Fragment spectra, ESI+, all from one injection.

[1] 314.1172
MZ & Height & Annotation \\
70.0649 & 42 & C4H8N+ \\
72.0806 & 53 & C4H10N+ \\
95.0603 & 83 & C5H7N2+ \\
111.0551 & 85 & C5H7N2O+ \\
112.0217 & 41 & C5H6NS+ \\
123.0550 & 99 & C6H7N2O+ \\
125.0708 & 269 & C6H9N2O+ \\
141.0484 & 72 & C6H9N2S+ \\
151.0502 & 999 & C7H7N2O2+ \\
169.0431 & 218 & C7H9N2OS+ \\
176.1063 & 51 & C11H14NO+ \\
197.0380 & 141 & C8H9N2O2S+ \\
204.1015 & 38 &  \\
222.1139 & 72 &  \\
250.1073 & 32 &  \\
253.7684 & 31 &  \\
268.1295 & 623 & C12H18N3O4+ (CH2S lost) \\
314.1163 & 50 & precursor \\
Interpretation: Best ion formula, uncertain: C13H20N3O4S+. Estimated probability 0.53. Retention 3.4 min.

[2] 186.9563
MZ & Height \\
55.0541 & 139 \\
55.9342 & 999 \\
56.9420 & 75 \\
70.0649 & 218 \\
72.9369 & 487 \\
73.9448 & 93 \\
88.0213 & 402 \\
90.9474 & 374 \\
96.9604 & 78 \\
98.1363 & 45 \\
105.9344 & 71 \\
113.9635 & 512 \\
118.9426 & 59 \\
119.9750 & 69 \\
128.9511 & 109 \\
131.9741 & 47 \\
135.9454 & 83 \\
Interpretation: Likely inorganic or metal-containing ion. Estimated probability 0.80. Retention 3.4 min.

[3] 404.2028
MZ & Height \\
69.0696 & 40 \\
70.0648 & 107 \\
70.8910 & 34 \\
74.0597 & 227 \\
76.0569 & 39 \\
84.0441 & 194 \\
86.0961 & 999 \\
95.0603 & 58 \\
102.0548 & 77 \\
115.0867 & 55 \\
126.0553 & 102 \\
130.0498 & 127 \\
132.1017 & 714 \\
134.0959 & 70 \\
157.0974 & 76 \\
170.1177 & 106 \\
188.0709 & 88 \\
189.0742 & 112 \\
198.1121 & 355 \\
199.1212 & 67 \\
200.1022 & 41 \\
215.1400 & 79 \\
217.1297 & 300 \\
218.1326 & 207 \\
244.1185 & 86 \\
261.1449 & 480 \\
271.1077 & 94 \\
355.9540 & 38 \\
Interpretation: Fragments with one fitting formula: 170.1177 C9H16NO2+, 157.0974 C7H13N2O2+, 134.0959 C9H12N+, 132.1017 C6H14NO2+, 130.0498 C5H8NO3+, 115.0867 C5H11N2O+, 102.0548 C4H8NO2+, 95.0603 C5H7N2+, 86.0961 C5H12N+, 84.0441 C4H6NO+, 74.0597 C3H8NO+, 70.0648 C4H8N+. Possible markers: 86.0961 (leucine or isoleucine immonium), 84.0441 (glutamate or glutamine fragment). Retention 3.5 min.

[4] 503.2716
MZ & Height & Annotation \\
79.1036 & 48 &  \\
84.0443 & 114 & C4H6NO+ \\
86.0962 & 649 & C5H12N+ \\
102.0545 & 64 & C4H8NO2+ \\
111.1065 & 43 &  \\
129.0656 & 50 & C5H9N2O2+ \\
132.1019 & 175 & C6H14NO2+ \\
197.1284 & 324 & C10H17N2O2+ \\
215.1393 & 545 & C10H19N2O3+ \\
243.1344 & 999 & C11H19N2O4+ \\
243.1594 & 73 &  \\
259.0919 & 56 & C10H15N2O6+ \\
261.1458 & 69 &  \\
358.0817 & 44 &  \\
372.1775 & 127 &  \\
441.2932 & 45 &  \\
Interpretation: Tentatively CC(C)CC(N)C(=O)NC(CCC(=O)O)C(=O)NC(CCC(=O)O)C(=O)NC(CC(C)C)C(=O)O or a related isomer (C22H38N4O9, [M+H]+). Estimated probability 0.52. Retention 3.5 min.
Structure candidates for C22H38N4O9 [M+H]+, most likely first: CC(C)CC(N)C(=O)NC(CCC(=O)O)C(=O)NC(CCC(=O)O)C(=O)NC(CC(C)C)C(=O)O (0.28); not listed (0.72)

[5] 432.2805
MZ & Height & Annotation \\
70.0650 & 28 &  \\
86.0962 & 61 &  \\
87.0438 & 61 & C4H7O2+ \\
89.0594 & 999 & C4H9O2+ (piece *CCOCCO) \\
132.1015 & 21 &  \\
133.0858 & 546 & C6H13O3+ (piece *CCOCCOCCO) \\
141.9527 & 21 &  \\
177.1125 & 102 & C8H17O4+ (piece *CCOCCOCCOCCO) \\
198.1125 & 51 & C10H16NO3+ \\
221.1373 & 23 &  \\
415.2559 & 37 &  \\
Interpretation: [M+NH4]+ of C18H38O10, probably Nonaethylene glycol, OCCOCCOCCOCCOCCOCCOCCOCCOCCO. Estimated probability 0.87. Retention 3.5 min.
Structure candidates for C18H38O10 [M+NH4]+, most likely first: Nonaethylene glycol, OCCOCCOCCOCCOCCOCCOCCOCCOCCO (0.87); not listed (0.13)

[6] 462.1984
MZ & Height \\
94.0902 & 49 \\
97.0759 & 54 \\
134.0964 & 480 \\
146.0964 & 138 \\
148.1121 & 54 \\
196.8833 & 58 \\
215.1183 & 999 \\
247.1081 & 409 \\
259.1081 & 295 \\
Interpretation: Fragments with one fitting formula: 148.1121 C10H14N+, 146.0964 C10H12N+, 134.0964 C9H12N+, 97.0759 C5H9N2+. Retention 3.5 min.

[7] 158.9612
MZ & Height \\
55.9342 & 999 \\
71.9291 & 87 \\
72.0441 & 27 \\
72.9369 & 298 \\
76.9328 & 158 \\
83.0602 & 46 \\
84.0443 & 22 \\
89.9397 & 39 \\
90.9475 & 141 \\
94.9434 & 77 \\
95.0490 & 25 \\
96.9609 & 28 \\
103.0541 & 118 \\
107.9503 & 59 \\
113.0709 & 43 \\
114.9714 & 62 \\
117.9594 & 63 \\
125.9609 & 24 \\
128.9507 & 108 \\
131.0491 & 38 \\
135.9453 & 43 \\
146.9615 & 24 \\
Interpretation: Likely inorganic or metal-containing ion. Estimated probability 0.80. Retention 3.6 min.

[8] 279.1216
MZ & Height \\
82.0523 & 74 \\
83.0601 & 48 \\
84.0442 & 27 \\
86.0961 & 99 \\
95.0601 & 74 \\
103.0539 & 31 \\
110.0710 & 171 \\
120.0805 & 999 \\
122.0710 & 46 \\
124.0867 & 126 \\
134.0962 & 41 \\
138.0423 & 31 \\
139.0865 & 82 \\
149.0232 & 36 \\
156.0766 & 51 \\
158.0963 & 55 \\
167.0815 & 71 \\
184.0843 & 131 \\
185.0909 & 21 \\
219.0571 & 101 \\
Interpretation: Fragments with one fitting formula: 158.0963 C11H12N+, 156.0766 C6H10N3O2+, 139.0865 C7H11N2O+, 124.0867 C6H10N3+, 120.0805 C8H10N+, 110.0710 C5H8N3+, 95.0601 C5H7N2+, 86.0961 C5H12N+. Possible markers: 120.0805 (phenylalanine immonium), 110.0710 (histidine immonium). Retention 3.6 min.

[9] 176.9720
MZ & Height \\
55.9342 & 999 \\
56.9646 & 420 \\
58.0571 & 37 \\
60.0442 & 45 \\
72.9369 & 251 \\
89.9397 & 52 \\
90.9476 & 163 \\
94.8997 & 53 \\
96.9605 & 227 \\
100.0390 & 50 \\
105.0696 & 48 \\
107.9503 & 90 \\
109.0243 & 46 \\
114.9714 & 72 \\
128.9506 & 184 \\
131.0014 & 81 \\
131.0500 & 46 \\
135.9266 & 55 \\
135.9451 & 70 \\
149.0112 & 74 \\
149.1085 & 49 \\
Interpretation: Likely inorganic or metal-containing ion. Estimated probability 0.80. Retention 3.6 min.

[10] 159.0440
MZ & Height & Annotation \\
55.9342 & 520 &  \\
71.9291 & 43 &  \\
72.9369 & 160 &  \\
76.9327 & 83 &  \\
77.0383 & 51 & C6H5+ (C4H2O2 lost) \\
83.0602 & 32 &  \\
90.9474 & 77 &  \\
94.9434 & 36 &  \\
95.0489 & 178 &  \\
96.9607 & 33 &  \\
103.0540 & 999 & C8H7+ (C2O2 lost) \\
105.0333 & 31 &  \\
107.9502 & 30 &  \\
113.0707 & 23 &  \\
117.9594 & 32 &  \\
128.9506 & 55 &  \\
131.0490 & 336 & C9H7O+ (CO lost) \\
159.0440 & 54 & precursor \\
Interpretation: C10H7O2+; most likely C10H6O2 as [M+H]+. No structure assigned. Estimated probability 0.75. Retention 3.6 min.
Structure candidates for C10H6O2 [M+H]+, most likely first: 1,2-Naphthoquinone, O=C1C=Cc2ccccc2C1=O (0.21); 1,4-Naphthoquinone, O=C1C=CC(=O)c2ccccc21 (0.18); azulene-1,8-dione, O=C1C=Cc2ccccc(=O)c21 (0.08); azulene-1,7-dione, O=C1C=Cc2cccc(=O)cc21 (0.06); azulene-1,5-dione, O=C1C=Cc2cc(=O)cccc21 (0.05); not listed (0.42)

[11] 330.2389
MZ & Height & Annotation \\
60.0493 & 28 &  \\
72.0805 & 999 & C4H10N+ \\
86.0962 & 861 & C5H12N+ \\
129.1019 & 33 &  \\
171.1487 & 116 & C9H19N2O+ \\
185.1649 & 419 & C10H21N2O+ \\
189.8650 & 32 &  \\
217.1540 & 45 & C10H21N2O3+ \\
268.1078 & 35 &  \\
Interpretation: C16H32N3O4+; most likely C16H31N3O4 as [M+H]+. No structure assigned. Estimated probability 0.96. Retention 3.6 min.
Structure candidates for C16H31N3O4 [M+H]+, most likely first: Leu-Val-Val, CC(C)CC(N)C(=O)NC(C(=O)NC(C(=O)O)C(C)C)C(C)C (0.11); Ile-Val-Val, CCC(C)C(N)C(=O)NC(C(=O)NC(C(=O)O)C(C)C)C(C)C (0.05); Val-Ile-Val, CCC(C)C(NC(=O)C(N)C(C)C)C(=O)NC(C(=O)O)C(C)C (0.05); Val-Leu-Val, CC(C)CC(NC(=O)C(N)C(C)C)C(=O)NC(C(=O)O)C(C)C (0.03); not listed (0.76)

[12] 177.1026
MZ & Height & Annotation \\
53.0384 & 39 &  \\
55.9342 & 109 &  \\
56.9646 & 27 &  \\
72.9369 & 28 &  \\
80.0492 & 111 & C5H6N+ (C5H7NO lost) \\
90.9475 & 21 &  \\
107.0601 & 49 & C6H7N2+ (C4H6O lost) \\
121.0760 & 22 &  \\
125.0706 & 21 &  \\
128.9507 & 31 &  \\
139.0866 & 93 & C7H11N2O+ (C3H2 lost) \\
149.1073 & 999 & C9H13N2+ (CO lost) \\
177.1026 & 61 & precursor \\
Interpretation: Best ion formula, uncertain: C10H13N2O+. Estimated probability 0.73. Retention 3.6 min.

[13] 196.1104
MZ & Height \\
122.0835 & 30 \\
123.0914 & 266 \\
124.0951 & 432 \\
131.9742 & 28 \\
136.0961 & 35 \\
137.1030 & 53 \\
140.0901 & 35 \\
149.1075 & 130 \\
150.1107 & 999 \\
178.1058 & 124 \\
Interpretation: No confident match or formula. Retention 3.6 min.

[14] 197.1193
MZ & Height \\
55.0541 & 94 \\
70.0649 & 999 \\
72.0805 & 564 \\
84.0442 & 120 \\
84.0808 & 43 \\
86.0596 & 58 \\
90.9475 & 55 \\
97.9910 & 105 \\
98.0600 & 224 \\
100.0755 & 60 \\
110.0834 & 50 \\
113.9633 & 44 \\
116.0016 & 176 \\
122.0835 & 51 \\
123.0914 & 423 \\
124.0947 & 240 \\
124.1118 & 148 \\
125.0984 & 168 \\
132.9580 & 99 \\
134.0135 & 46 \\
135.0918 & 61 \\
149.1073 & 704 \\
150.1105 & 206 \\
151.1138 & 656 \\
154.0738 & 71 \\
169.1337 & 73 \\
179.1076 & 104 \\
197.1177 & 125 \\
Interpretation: Best ion formula, uncertain: C10H15N2O2+. What was isolated is the M+2 isotope of that ion. Estimated probability 0.66. Retention 3.6 min.

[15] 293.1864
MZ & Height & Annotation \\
100.0392 & 119 & C4H6NO2+ \\
114.0550 & 40 &  \\
119.0727 & 22 &  \\
134.0964 & 999 & C9H12N+ \\
142.0498 & 37 &  \\
160.0604 & 111 &  \\
176.0949 & 35 &  \\
Interpretation: Best ion formula, uncertain: C16H25N2O3+. Estimated probability 0.58. Retention 3.6 min.

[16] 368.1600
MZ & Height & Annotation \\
85.0392 & 37 &  \\
91.0538 & 78 & C7H7+ \\
119.0491 & 55 & C8H7O+ \\
120.0806 & 37 &  \\
130.0647 & 36 &  \\
133.1687 & 25 &  \\
136.0755 & 999 & C8H10NO+ \\
146.0601 & 62 & C9H8NO+ \\
159.0914 & 31 &  \\
188.0705 & 494 & C11H10NO2+ \\
205.0972 & 125 & C11H13N2O2+ \\
Interpretation: Likely YW dipeptide, NC(Cc1ccc(O)cc1)C(=O)NC(Cc1c[nH]c2ccccc12)C(=O)O or a close isomer (C20H21N3O4, [M+H]+). Class: Carboxylic acids and derivatives. Estimated probability 0.75. Retention 3.7 min.
Structure candidates for C20H21N3O4 [M+H]+, most likely first: YW dipeptide, NC(Cc1ccc(O)cc1)C(=O)NC(Cc1c[nH]c2ccccc12)C(=O)O (0.75); not listed (0.25)

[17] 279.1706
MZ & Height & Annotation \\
69.0696 & 122 & C5H9+ \\
86.0962 & 999 & C5H12N+ \\
120.0805 & 87 & C8H10N+ \\
149.0235 & 25 &  \\
149.1073 & 112 & C9H13N2+ \\
150.1106 & 171 &  \\
166.0864 & 21 &  \\
219.0572 & 151 &  \\
Interpretation: Tentatively H-Ile-Phe, CCC(C)C(N)C(=O)NC(Cc1ccccc1)C(=O)O or a related isomer (C15H22N2O3, [M+H]+). Estimated probability 0.66. Retention 3.7 min.
Structure candidates for C15H22N2O3 [M+H]+, most likely first: H-Ile-Phe, CCC(C)C(N)C(=O)NC(Cc1ccccc1)C(=O)O (0.37); not listed (0.63)

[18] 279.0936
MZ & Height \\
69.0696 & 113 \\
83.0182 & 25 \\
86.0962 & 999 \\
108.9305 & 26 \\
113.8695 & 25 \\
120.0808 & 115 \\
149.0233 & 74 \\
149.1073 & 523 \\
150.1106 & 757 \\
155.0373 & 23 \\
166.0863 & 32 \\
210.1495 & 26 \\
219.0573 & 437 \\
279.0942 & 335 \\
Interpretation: Fragments with one fitting formula: 149.1073 C9H13N2+, 120.0808 C8H10N+, 86.0962 C5H12N+, 69.0696 C5H9+. Possible markers: 86.0962 (leucine or isoleucine immonium). Retention 3.8 min.

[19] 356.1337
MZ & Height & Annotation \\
84.0446 & 280 & C4H6NO+ \\
86.0968 & 175 & C5H12N+ \\
102.0558 & 51 &  \\
113.0596 & 81 & C6H9O2+ \\
128.0710 & 65 & C6H10NO2+ \\
138.0560 & 58 &  \\
155.0710 & 86 & C8H11O3+ \\
156.0661 & 488 & C7H10NO3+ \\
174.0771 & 135 &  \\
181.0875 & 47 &  \\
199.0614 & 55 &  \\
209.0823 & 999 & C14H11NO+• \\
246.1140 & 57 &  \\
310.1297 & 58 &  \\
317.2761 & 48 &  \\
356.1362 & 75 & precursor \\
Interpretation: C16H22NO8+; most likely C16H21NO8 as [M+H]+. No structure assigned. A better scan would help confirm this. Estimated probability 0.85. Retention 3.8 min.

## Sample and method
Organism or sample type: Amycolatopsis japonicum
Instrument: Orbitrap ID-X
Preparation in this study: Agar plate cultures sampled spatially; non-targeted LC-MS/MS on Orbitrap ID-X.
Setting: agar plate
Title: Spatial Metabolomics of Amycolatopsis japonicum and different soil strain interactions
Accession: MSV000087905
